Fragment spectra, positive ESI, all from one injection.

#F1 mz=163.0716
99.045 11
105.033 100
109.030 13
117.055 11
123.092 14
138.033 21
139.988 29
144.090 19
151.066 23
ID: Fragments with one fitting formula: 117.055 C5H9O3+. No confident formula. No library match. Elutes at 147 s.

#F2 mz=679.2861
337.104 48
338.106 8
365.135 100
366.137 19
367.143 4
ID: Ranked ion formulas (unconfirmed): C34H48O12P+ (score 0.09, explains 84%). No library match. Elutes at 104 s.

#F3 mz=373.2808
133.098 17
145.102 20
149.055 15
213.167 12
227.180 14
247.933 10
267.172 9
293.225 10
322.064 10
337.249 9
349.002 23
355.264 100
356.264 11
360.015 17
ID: Fragments with one fitting formula: 145.102 C11H13+. No confident formula. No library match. Elutes at 286 s.

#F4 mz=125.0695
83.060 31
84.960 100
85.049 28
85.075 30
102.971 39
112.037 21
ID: Mass differences fit C2H2O to 83.060. Fragments with one fitting formula: 85.075 C4H9N2+. No confident formula. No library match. Elutes at 340 s.

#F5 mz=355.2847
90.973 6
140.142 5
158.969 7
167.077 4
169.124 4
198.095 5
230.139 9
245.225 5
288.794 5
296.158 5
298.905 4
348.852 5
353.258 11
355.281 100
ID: Fragments with one fitting formula: 169.124 C10H17O2+, 140.142 C9H18N+. No confident formula. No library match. Elutes at 536 s.

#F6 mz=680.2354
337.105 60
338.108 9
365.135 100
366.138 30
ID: Ranked ion formulas (unconfirmed): C35H38NO13+ (score 0.27, explains 75%). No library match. Elutes at 196 s.

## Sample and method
Organism: Homo sapiens
MS platform: impact
Study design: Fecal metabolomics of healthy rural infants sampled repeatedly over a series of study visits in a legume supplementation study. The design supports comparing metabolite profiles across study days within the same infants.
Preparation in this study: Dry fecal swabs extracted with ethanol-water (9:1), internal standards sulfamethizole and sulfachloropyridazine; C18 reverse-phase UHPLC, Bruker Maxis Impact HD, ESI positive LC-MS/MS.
Extract: ethanol-water (9:1)
Time: day 2
Method: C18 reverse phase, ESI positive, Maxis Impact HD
Material: feces
Clinical group: healthy
Project: Malawi Legume Study
